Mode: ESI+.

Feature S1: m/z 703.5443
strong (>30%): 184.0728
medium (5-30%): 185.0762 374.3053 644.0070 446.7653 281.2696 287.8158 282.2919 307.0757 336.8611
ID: C38H76N2O7P+; most likely C38H75N2O7P as [M+H]+. No structure assigned. A better scan would help confirm this. It comes off at 11.2 min.
Fragment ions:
  m/z 374.3053 C24H40NO2+
  m/z 184.0728 C5H15NO4P+

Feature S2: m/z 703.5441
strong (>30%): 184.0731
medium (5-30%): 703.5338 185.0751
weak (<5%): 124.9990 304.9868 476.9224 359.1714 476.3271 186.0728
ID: Best ion formula, uncertain: C38H76N2O7P+. Class: Glycerophospholipids. It comes off at 11.3 min.

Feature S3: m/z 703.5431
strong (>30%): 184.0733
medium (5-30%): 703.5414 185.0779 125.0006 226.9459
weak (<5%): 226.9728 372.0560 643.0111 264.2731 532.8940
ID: Best ion formula, uncertain: C38H76N2O7P+. It comes off at 11.3 min.
Fragment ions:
  m/z 703.5414 C38H76N2O7P+ precursor
  m/z 125.0006 C2H6O4P+

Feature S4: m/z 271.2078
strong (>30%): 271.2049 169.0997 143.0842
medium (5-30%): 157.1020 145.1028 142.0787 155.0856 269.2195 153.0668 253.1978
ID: Best ion formula, uncertain: C19H27O+. It comes off at 11.3 min.

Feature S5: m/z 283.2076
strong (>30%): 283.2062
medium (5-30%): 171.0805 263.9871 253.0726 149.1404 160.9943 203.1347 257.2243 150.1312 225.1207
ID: Best ion formula, uncertain: C20H27O+. It comes off at 11.4 min.

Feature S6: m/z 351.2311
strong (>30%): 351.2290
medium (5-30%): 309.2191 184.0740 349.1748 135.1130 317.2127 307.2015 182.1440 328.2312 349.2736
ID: Neutral losses: C2H2O to 309.2191. No confident formula. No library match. It comes off at 11.6 min.

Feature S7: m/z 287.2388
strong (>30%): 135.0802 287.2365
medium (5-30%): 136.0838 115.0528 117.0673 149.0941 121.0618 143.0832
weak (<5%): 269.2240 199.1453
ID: C20H31O+; most likely C20H30O as [M+H]+. No structure assigned. A better scan would help confirm this. It comes off at 11.7 min.
Fragment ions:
  m/z 287.2365 C20H31O+ precursor
  m/z 269.2240 C20H29+
  m/z 149.0941 C10H13O+
  m/z 135.0802 C9H11O+
  m/z 115.0528 C9H7+

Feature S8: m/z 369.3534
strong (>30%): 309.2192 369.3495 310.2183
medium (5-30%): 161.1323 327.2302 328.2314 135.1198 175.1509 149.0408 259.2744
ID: Best ion formula, uncertain: C27H45+. A better scan would help confirm this. Some main peaks are unassigned, so the spectrum may be mixed. It comes off at 11.7 min.

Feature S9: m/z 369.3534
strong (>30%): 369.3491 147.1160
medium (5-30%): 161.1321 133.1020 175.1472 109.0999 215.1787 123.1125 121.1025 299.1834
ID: Composition C27H45+; not identified further. It comes off at 11.8 min.

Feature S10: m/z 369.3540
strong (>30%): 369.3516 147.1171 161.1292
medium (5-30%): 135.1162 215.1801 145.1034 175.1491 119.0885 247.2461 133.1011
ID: Composition C27H45+; not identified further. It comes off at 11.9 min.

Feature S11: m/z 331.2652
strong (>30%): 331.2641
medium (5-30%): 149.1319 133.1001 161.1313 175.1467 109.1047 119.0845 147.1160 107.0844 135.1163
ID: Tentatively the lipid FA 22:5 (C22H34O2, [M+H]+). It comes off at 12.0 min.
Fragment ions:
  m/z 331.2641 C22H35O2+ precursor
  m/z 175.1467 C13H19+
  m/z 161.1313 C12H17+
  m/z 149.1319 C11H17+
  m/z 147.1160 C11H15+
  m/z 135.1163 C10H15+
  m/z 133.1001 C10H13+
  m/z 119.0845 C9H11+
  m/z 107.0844 C8H11+

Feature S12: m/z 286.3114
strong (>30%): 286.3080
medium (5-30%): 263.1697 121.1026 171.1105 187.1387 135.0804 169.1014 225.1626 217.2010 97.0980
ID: Best ion formula, uncertain: C18H40NO+. A better scan would help confirm this. It comes off at 12.2 min.

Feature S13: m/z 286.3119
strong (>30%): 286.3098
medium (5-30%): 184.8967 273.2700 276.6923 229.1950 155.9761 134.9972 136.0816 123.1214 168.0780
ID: Best ion formula, uncertain: C18H40NO+. A better scan would help confirm this. It comes off at 12.3 min.

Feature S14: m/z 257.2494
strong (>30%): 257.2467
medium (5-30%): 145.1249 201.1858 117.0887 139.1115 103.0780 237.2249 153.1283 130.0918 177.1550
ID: Best ion formula, uncertain: C16H33O2+. It comes off at 12.3 min.

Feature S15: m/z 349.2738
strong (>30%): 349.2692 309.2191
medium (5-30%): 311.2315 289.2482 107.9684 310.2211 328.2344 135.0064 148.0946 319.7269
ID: Neutral losses: C2H4O2 to 289.2482. By mass alone: 148.0946 C6H14NO3+. No confident formula. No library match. It comes off at 12.4 min.

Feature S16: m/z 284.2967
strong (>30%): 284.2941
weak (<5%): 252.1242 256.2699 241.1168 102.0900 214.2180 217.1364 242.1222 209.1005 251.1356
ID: Best ion formula, uncertain: C18H38NO+. It comes off at 12.5 min.

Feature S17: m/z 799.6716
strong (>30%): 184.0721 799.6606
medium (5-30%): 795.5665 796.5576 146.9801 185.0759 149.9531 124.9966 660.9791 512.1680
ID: C46H92N2O6P+; most likely C46H91N2O6P as [M+H]+. No structure assigned. It comes off at 12.5 min.
Fragment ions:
  m/z 799.6606 C46H92N2O6P+ precursor
  m/z 184.0721 C5H15NO4P+
  m/z 124.9966 C4HN2O3+

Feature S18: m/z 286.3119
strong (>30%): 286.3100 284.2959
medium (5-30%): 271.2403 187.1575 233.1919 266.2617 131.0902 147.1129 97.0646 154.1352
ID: Best ion formula, uncertain: C18H40NO+. A better scan would help confirm this. It comes off at 12.5 min.

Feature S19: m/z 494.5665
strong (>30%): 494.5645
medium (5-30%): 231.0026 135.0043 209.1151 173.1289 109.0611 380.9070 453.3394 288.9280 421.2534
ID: Best ion formula, uncertain: C34H72N+. A better scan would help confirm this. It comes off at 12.7 min.

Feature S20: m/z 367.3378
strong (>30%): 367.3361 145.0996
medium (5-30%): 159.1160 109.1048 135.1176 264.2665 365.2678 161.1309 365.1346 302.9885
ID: Best ion formula, uncertain: C27H43+. A better scan would help confirm this. It comes off at 12.7 min.

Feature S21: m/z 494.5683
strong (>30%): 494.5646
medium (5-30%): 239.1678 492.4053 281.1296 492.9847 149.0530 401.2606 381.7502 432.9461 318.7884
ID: Best ion formula, uncertain: C34H72N+. It comes off at 12.7 min.

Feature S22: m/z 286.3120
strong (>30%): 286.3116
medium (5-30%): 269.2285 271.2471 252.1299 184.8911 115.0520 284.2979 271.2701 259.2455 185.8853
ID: Best ion formula, uncertain: C18H40NO+. A better scan would help confirm this. It comes off at 12.7 min.

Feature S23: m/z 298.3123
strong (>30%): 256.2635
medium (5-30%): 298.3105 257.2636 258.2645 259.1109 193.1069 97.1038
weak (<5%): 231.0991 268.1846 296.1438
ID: C19H40NO+; most likely C19H39NO as [M+H]+. No structure assigned. A better scan would help confirm this. It comes off at 12.8 min.
Fragment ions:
  m/z 298.3105 C19H40NO+ precursor
  m/z 256.2635 C16H34NO+
Possible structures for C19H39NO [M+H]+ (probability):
  0.14 Hexadecanoic acid propylamide, CCCCCCCCCCCCCCCC(=O)NCCC
  0.86 none of these

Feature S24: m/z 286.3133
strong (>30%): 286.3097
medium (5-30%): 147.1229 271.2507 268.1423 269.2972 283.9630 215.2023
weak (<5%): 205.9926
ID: Best ion formula, uncertain: C18H40NO+. A better scan would help confirm this. It comes off at 12.8 min.

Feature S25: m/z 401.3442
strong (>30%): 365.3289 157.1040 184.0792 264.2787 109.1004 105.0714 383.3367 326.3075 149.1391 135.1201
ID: Neutral losses: C2H5NO2 to 326.3075. By mass alone: 149.1391 C5H17N4O+. No confident formula. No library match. It comes off at 13.0 min.

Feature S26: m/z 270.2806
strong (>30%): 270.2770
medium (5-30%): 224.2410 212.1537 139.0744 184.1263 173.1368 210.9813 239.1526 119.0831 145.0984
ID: Best ion formula, uncertain: C17H36NO+. A better scan would help confirm this. It comes off at 13.0 min.

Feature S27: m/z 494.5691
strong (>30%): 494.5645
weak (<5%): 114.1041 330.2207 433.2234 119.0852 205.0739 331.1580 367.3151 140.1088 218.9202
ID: Best ion formula, uncertain: C34H72N+. A better scan would help confirm this. It comes off at 13.1 min.

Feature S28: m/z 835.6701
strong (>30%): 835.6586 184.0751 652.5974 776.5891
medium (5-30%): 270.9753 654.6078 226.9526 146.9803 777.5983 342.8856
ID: Tentatively the lipid SM 44:4;O3 (C49H93N2O7P, [M+H-H2O]+). It comes off at 13.1 min.
Fragment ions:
  m/z 835.6586 C49H92N2O6P+ precursor
  m/z 776.5891 C46H83NO6P+

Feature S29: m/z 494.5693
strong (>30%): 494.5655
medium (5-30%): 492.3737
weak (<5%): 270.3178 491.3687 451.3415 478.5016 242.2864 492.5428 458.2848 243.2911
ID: Best ion formula, uncertain: C34H72N+. A better scan would help confirm this. It comes off at 13.1 min.

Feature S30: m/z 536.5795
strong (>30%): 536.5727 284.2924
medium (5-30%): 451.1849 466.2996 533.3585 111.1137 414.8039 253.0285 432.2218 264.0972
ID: Best ion formula, uncertain: C36H74NO+. Some main peaks are unassigned, so the spectrum may be mixed. It comes off at 13.2 min.

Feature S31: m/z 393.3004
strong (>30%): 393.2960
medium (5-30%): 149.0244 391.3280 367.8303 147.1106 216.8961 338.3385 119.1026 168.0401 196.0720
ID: Best ion formula, uncertain: C22H42NaO4+. A better scan would help confirm this. It comes off at 13.3 min.

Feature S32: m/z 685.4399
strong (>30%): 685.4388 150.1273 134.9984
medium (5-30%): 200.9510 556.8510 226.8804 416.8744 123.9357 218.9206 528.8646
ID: Composition C42H63NaO4P+; not identified further. This ion alone may not settle the call. Some main peaks are unassigned, so the spectrum may be mixed. It comes off at 13.4 min.

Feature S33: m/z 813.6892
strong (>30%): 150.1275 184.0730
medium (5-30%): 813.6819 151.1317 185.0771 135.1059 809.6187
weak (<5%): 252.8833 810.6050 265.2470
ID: Probably SM 42:2;O2, C47H93N2O6P, as [M+H]+. It comes off at 13.4 min.
Fragment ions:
  m/z 813.6819 C47H94N2O6P+ precursor
  m/z 184.0730 C5H15NO4P+
  m/z 150.1275 C10H16N+

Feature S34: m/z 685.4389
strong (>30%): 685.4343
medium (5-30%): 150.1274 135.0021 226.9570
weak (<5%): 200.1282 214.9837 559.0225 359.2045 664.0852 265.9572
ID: Composition C42H63NaO4P+; not identified further. This ion alone may not settle the call. It comes off at 13.4 min.

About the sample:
Source given for the study: mixed oral bacterial isolates
Instrument: maXis
Preparation in this study: Biofilm ethyl acetate extraction, then acetonitrile/methanol; UHPLC Kinetex C18 with maXis qTOF, positive ESI, m/z 100-2000, data-dependent MS/MS.
Sample metadata: material: biofilm extract
Project: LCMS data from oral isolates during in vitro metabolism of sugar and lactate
